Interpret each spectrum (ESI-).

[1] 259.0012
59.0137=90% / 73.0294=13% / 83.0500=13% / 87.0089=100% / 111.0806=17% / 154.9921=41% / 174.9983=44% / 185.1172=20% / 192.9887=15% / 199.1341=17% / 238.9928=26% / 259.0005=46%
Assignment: Unassigned. The spectrum may be mixed. Elutes at 1.4 min. Collision energy 30.

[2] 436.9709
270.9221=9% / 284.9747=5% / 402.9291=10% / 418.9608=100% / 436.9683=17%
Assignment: Reads as inorganic or metal-containing ion. Confidence 0.80. The spectrum may be mixed. Elutes at 1.4 min. Collision energy 30.

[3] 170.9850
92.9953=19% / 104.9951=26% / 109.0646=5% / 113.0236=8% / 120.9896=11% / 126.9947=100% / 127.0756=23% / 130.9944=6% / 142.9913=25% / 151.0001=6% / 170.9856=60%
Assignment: Fragments: 142.9913 C6H4ClO2-, 126.9947 C6H4ClO-. Tentative composition C7H4ClO3-. Confidence 0.76. The spectrum may be mixed. Elutes at 1.4 min. Collision energy 30.
Chance of each structure for C7H5ClO3 [M-H]-: 5-chlorosalicylic acid, O=C(O)c1cc(Cl)ccc1O 0.36 | Meta-Chloroperoxybenzoic acid, O=C(OO)c1cccc(Cl)c1 0.16 | none of these 0.48

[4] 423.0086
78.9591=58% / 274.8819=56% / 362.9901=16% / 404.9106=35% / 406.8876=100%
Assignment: Reads as inorganic or metal-containing ion. Confidence 0.65. Elutes at 1.5 min. Collision energy 30.

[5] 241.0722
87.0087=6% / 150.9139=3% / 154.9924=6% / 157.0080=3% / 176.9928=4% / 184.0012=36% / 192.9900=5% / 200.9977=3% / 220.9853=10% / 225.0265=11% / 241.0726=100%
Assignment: Tentative formulas, best first: C11H13O6- 0.27. The spectrum may be mixed. Elutes at 1.5 min. Collision energy 30.

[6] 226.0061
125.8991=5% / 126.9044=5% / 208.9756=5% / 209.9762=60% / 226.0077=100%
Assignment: Reads as inorganic or metal-containing ion. Confidence 0.80. Elutes at 1.5 min. Collision energy 30.

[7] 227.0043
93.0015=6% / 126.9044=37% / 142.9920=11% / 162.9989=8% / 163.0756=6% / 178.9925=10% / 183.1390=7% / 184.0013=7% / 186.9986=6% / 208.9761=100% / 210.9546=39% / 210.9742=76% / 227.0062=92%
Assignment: Reads as inorganic or metal-containing ion. Confidence 0.80. The spectrum may be mixed. Elutes at 1.5 min. Collision energy 30.

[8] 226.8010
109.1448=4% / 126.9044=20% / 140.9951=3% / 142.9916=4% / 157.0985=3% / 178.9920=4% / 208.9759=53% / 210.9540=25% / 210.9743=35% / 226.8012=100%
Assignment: Reads as inorganic or metal-containing ion. Confidence 0.80. The spectrum may be mixed. Elutes at 1.5 min. Collision energy 30.

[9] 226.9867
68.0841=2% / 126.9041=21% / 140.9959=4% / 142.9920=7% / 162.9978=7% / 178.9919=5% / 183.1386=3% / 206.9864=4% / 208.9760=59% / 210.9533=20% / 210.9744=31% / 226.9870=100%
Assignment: Reads as inorganic or metal-containing ion. Confidence 0.80. The spectrum may be mixed. Elutes at 1.5 min. Collision energy 30.

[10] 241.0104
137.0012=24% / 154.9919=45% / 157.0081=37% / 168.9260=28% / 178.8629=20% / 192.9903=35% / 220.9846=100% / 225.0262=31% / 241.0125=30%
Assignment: Tentative composition C6H4F7O2-. Elutes at 1.7 min. Collision energy 30.

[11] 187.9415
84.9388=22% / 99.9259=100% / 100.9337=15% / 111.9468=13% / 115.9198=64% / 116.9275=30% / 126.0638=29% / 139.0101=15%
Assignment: Reads as inorganic or metal-containing ion. Confidence 0.80. Elutes at 1.7 min. Collision energy 30.

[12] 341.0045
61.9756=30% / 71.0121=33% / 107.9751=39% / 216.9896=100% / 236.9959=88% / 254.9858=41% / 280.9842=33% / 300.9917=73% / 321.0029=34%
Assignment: Reads as metal adduct ion. Confidence 0.52. Elutes at 1.8 min. Collision energy 30.

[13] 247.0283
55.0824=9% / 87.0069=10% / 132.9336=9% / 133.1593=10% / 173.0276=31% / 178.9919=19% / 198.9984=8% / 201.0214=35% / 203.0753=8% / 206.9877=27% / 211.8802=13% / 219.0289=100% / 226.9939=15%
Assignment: Losses from the precursor: CH2O2 to 201.0214, C2H2O3 to 173.0276. Elutes at 2.2 min. Collision energy 30.

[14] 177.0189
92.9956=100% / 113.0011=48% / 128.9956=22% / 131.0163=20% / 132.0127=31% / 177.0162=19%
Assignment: Tentative composition C9H5O4-. Some main peaks are unassigned, so the spectrum may be mixed. Elutes at 2.2 min. Collision energy 30.

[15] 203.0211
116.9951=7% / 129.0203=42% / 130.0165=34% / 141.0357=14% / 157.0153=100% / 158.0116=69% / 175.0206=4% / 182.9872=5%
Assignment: Losses from the precursor: CH2O2 to 157.0153, C2H2O3 to 129.0203. Elutes at 2.2 min. Collision energy 30.

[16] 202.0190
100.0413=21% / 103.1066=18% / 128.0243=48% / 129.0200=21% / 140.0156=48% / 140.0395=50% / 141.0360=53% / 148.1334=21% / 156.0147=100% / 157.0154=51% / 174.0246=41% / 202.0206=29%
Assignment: Losses from the precursor: CO to 174.0246, CH2O2 to 156.0147. Elutes at 2.3 min. Collision energy 30.

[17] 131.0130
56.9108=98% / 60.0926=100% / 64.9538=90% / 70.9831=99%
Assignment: Reads as inorganic or metal-containing ion. Confidence 0.65. Elutes at 2.4 min. Collision energy 30.

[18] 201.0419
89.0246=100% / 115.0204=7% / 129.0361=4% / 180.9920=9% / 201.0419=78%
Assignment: Tentative formulas, best first: C8H9O6- 0.59. Top candidate: [M-H]- of C8H10O6. Elutes at 2.4 min. Collision energy 30.

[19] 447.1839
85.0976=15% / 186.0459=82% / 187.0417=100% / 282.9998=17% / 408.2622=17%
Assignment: Tentative formulas, best first: C24H31O6S- 0.19. Elutes at 2.5 min. Collision energy 30.

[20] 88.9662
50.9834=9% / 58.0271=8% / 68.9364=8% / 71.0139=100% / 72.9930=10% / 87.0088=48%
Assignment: Unassigned. The spectrum may be mixed. Elutes at 2.5 min. Collision energy 30.

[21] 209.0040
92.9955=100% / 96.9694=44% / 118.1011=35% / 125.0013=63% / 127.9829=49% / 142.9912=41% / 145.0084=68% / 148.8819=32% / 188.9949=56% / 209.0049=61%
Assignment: Assigned ions: 145.0084 C4H2F5-, 142.9912 C4F5-, 125.0013 C4HF4-, 92.9955 C3F3-. Tentative composition C5H3F6O2-. Confidence 0.52. Elutes at 2.5 min. Collision energy 30.
Chance of each structure for C5H4F6O2 [M-H]-: 4,4,4-trifluoro-3-(trifluoromethyl)butanoic acid, O=C(O)CC(C(F)(F)F)C(F)(F)F 0.13 | 2,2,4,4,5,5-hexafluoropentanoic acid, O=C(O)C(F)(F)CC(F)(F)C(F)F 0.04 | none of these 0.83

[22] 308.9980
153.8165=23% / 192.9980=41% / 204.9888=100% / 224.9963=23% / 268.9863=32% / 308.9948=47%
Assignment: Tentative composition C12H3F6O3-. This scan alone may not settle the call. Confidence 0.83. Elutes at 2.5 min. Collision energy 30.
Chance of each structure for C12H4F6O3 [M-H]-: Oc1c(-c2c(F)c(O)c(F)c(F)c2F)cc(F)c(F)c1O 0.08 | Oc1c(F)cc(-c2c(F)c(F)c(O)c(F)c2F)c(F)c1O 0.06 | Oc1c(-c2c(F)c(F)c(O)c(F)c2F)cc(F)c(F)c1O 0.06 | Oc1c(F)cc(-c2c(O)c(F)c(F)c(F)c2F)c(F)c1O 0.05 | none of these 0.75

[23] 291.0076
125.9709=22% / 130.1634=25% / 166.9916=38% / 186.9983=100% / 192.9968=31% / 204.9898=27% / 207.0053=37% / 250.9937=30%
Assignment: Tentative formulas, best first: C10H6F3N2O3S- 0.61. Top candidate: [M-H]- of C10H7F3N2O3S. Elutes at 2.5 min. Collision energy 30.

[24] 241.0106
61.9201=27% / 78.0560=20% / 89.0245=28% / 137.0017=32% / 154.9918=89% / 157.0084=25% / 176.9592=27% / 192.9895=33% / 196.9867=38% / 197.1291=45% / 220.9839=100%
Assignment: Tentative composition C6H4F7O2-. Elutes at 2.6 min. Collision energy 30.

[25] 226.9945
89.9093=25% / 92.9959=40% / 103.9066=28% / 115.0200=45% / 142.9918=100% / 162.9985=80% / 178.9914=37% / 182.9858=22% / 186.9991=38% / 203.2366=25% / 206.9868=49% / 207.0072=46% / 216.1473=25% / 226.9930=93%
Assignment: Main product ions: 206.9868 C5HF6O2-, 162.9985 C4HF6-, 142.9918 C4F5-, 92.9959 C3F3-. Tentative composition C5H2F7O2-. Confidence 0.61. Elutes at 2.7 min. Collision energy 30.

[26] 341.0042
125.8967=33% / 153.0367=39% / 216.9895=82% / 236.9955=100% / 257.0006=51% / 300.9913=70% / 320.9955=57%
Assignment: Reads as metal adduct ion. Confidence 0.52. Elutes at 2.7 min. Collision energy 30.

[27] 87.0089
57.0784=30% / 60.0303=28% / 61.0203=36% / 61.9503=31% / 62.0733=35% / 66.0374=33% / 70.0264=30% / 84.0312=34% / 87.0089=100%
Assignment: Tentative composition C3H3O3-. Some main peaks are unassigned, so the spectrum may be mixed. Elutes at 2.7 min. Collision energy 30.

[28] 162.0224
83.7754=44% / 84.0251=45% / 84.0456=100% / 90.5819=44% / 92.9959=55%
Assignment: Ion C5H8NO3S-, likely [M-H]- of C5H9NO3S; structure open. Elutes at 2.9 min. Collision energy 30.

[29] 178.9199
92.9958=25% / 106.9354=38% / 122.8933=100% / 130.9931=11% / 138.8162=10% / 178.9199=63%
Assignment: Reads as inorganic or metal-containing ion. This scan alone may not settle the call. Confidence 0.78. Elutes at 3.1 min. Collision energy 30.

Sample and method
MS platform: Thermo Q Exactive HF hybrid Orbitrap
Sample: run type: pooled QC; chromatography: HILIC; XBridge BEH Amide (100 x 2.1mm,2.5um); material: HEK cells
Project: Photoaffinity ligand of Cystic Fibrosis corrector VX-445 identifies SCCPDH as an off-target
